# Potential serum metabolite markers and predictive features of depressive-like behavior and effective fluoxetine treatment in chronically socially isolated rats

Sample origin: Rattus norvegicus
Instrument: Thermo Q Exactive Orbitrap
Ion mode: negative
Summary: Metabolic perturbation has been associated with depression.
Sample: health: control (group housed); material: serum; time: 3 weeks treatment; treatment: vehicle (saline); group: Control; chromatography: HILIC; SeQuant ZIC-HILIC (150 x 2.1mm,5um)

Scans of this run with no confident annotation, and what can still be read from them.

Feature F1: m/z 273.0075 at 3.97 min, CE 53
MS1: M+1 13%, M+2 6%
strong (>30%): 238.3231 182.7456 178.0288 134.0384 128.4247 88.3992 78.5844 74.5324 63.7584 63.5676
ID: Composition C10H9O7S-; not identified further. A better scan would help confirm this. Some main peaks are unassigned, so the spectrum may be mixed.

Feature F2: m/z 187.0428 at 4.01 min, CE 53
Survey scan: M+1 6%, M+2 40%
strong (>30%): 187.0427 [precursor] 115.0222 [C5H7OS-]
weak (<5%): 184.8354 91.9743 71.0138
ID: Ion C8H11O3S-, likely [M-H]- of C8H12O3S; structure open. A better scan would help confirm this. Estimated probability 0.76.

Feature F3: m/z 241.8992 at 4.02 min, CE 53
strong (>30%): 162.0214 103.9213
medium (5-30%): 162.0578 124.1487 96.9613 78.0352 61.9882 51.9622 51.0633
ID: Reads as inorganic or metal-containing ion. A better scan would help confirm this. Estimated probability 0.78.

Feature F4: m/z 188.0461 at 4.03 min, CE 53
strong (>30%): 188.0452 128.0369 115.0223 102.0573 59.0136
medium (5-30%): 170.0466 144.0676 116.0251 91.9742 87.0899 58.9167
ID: Ion formula probably C8H11O3S-. The selected precursor is its M+1 isotope peak. The spectrum may be mixed.

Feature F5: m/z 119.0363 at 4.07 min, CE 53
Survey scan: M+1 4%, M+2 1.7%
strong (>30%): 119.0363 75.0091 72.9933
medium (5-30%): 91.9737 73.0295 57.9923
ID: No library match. No formula scored well.

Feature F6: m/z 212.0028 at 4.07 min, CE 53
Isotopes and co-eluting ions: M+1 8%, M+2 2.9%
strong (>30%): 212.0029 [precursor] 132.0468 [C8H6NO-] 131.0392 79.9577
medium (5-30%): 195.2169 148.9385 104.0517 [C7H6N-] 61.9882
ID: Ion formula probably C8H6NO4S-. A better scan would help confirm this. Estimated probability 0.59.

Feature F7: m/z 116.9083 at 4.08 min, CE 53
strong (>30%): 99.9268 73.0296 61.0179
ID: Reads as inorganic or metal-containing ion. A better scan would help confirm this. Estimated probability 0.78. The spectrum may be mixed.

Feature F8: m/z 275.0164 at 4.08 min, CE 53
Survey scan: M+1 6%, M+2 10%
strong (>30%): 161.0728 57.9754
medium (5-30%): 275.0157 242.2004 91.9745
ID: Reads as inorganic or metal-containing ion. A better scan would help confirm this. Estimated probability 0.78.

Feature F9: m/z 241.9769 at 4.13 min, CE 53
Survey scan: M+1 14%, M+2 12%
strong (>30%): 162.0206 78.0352 [C5H4N-]
medium (5-30%): 241.9765 [precursor] 107.0140 106.0310 [C6H4NO-] 96.9616 95.9515 55.9296
ID: Ion formula probably C8H4NO6S-. Estimated probability 0.69.

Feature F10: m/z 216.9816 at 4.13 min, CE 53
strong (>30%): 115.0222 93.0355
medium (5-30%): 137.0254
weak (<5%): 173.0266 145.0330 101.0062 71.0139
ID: Ion formula probably C7H5O6S-. The spectrum may be mixed.

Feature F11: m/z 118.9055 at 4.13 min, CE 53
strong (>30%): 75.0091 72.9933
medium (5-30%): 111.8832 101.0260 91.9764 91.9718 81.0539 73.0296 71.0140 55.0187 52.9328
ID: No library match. No formula scored well. The spectrum may be mixed.

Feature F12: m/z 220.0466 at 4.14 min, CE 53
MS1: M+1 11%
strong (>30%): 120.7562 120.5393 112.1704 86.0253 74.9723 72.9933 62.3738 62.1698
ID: Ion formula probably C7H10NO7-. A better scan would help confirm this. Some main peaks are unassigned, so the spectrum may be mixed.

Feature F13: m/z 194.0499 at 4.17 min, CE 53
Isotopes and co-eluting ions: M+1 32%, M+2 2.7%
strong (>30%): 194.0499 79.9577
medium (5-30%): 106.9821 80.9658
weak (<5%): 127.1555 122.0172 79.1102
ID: Reads as inorganic or metal-containing ion. Estimated probability 0.80.

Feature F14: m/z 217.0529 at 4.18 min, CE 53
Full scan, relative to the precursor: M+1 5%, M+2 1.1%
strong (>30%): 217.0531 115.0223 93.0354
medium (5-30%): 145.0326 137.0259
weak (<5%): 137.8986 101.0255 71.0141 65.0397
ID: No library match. Tentative formulas, best first: C9H13O4S- (68% of fragment height).

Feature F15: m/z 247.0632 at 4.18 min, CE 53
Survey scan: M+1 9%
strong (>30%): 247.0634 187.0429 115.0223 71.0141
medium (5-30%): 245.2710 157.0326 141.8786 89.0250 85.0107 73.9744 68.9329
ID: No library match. No formula scored well. Neutral losses: C2H4O2 to 187.0429, C5H8O4 to 115.0223, C6H10O5 to 85.0107.

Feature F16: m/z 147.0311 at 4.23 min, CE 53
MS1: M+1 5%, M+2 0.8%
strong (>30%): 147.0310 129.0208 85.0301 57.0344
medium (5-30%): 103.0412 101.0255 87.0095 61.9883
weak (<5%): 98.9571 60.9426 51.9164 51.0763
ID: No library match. No formula scored well. Neutral losses: H2O to 129.0208, CO2 to 103.0412, CH2O2 to 101.0255, C2H4O2 to 87.0095.

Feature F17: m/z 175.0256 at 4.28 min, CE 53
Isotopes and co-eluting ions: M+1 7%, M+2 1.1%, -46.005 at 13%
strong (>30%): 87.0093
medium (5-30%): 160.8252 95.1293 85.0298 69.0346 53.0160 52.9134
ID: The ion at 87.0093 would be the monomer if this is a proton-bound dimer. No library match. No formula scored well.

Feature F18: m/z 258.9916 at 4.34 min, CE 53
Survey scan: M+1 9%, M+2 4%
strong (>30%): 179.0358 [C9H7O4-] 135.0465 [C8H7O2-] 134.0387 [C8H6O2-•]
medium (5-30%): 258.9916 [precursor] 107.0515 [C7H7O-] 89.0403 [C7H5-]
weak (<5%): 172.2202 167.9219 122.1517 117.0361 106.0435 96.9610 [HO4S-] 91.9750 69.0665
ID: Ion formula probably C9H7O7S-. This spectrum alone may not be enough to confirm it. Estimated probability 0.62.
Possible structures for C9H8O7S [M-H]- (probability): caffeic acid 3-sulfate, O=C(O)C=Cc1ccc(O)c(OS(=O)(=O)O)c1 (7%); Caffeic acid 4-O-sulfate, O=C(O)C=Cc1ccc(OS(=O)(=O)O)c(O)c1 (6%); other (87%)

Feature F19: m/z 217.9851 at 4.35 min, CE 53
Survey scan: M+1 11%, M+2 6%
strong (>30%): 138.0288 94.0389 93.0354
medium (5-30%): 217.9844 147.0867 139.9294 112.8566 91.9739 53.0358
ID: Ion formula probably C7H5O6S-. The selected precursor is its M+1 isotope peak.

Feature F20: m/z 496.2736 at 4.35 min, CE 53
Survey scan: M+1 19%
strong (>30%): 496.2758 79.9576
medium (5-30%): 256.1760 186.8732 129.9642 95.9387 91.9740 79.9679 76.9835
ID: Ion formula probably C26H42NO6S-. A better scan would help confirm this.

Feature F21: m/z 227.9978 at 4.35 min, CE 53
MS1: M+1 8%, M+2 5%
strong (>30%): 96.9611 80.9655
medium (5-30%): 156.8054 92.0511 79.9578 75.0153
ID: Reads as inorganic or metal-containing ion. Estimated probability 0.80.

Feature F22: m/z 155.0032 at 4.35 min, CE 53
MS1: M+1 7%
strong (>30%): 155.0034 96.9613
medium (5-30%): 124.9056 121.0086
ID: Reads as inorganic or metal-containing ion. A better scan would help confirm this. Estimated probability 0.78.

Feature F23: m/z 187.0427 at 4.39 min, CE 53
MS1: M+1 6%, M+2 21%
strong (>30%): 187.0428 [precursor] 115.0222 [C5H7OS-]
medium (5-30%): 91.9739
weak (<5%): 181.3021 77.1698 69.4477 61.2448 52.4174
ID: Ion formula probably C8H11O3S-. A better scan would help confirm this. Estimated probability 0.73.

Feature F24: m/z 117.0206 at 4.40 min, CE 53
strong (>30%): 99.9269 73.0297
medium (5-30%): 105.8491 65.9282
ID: Reads as inorganic or metal-containing ion. Estimated probability 0.65. The spectrum may be mixed.

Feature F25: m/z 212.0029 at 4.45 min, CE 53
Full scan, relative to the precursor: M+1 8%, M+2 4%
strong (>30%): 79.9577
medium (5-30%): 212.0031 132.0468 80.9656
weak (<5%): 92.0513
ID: Reads as inorganic or metal-containing ion. Estimated probability 0.80.

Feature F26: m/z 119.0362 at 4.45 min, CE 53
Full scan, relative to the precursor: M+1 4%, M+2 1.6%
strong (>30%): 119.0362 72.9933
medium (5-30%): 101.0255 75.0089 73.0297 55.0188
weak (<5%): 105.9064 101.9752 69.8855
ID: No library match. No formula scored well. Neutral losses: H2O to 101.0255.

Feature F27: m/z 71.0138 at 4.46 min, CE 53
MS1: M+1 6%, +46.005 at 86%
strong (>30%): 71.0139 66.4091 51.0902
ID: Ion formula probably C3H3O2-. May be an in-source fragment. Some main peaks are unassigned, so the spectrum may be mixed.

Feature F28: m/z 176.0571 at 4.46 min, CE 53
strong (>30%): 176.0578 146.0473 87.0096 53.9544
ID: Ion formula probably C7H6N5O-. A better scan would help confirm this. The spectrum may be mixed.

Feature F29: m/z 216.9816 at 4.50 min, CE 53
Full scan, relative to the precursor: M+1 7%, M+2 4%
strong (>30%): 137.0258 [C7H5O3-] 93.0354 [C6H5O-]
medium (5-30%): 216.9819 [precursor] 65.0396 [C5H5-]
weak (<5%): 115.0220 79.9577
ID: Ion formula probably C7H5O6S-. Likely class: Organic sulfuric acids and derivatives. Estimated probability 0.80.
Possible structures for C7H6O6S [M-H]- (probability): 4-Hydroxybenzoic acid sulfate, O=C(O)c1ccc(OS(=O)(=O)O)cc1 (11%); 3-Hydroxybenzoic acid sulfate, O=C(O)c1cccc(OS(=O)(=O)O)c1 (10%); other (79%)
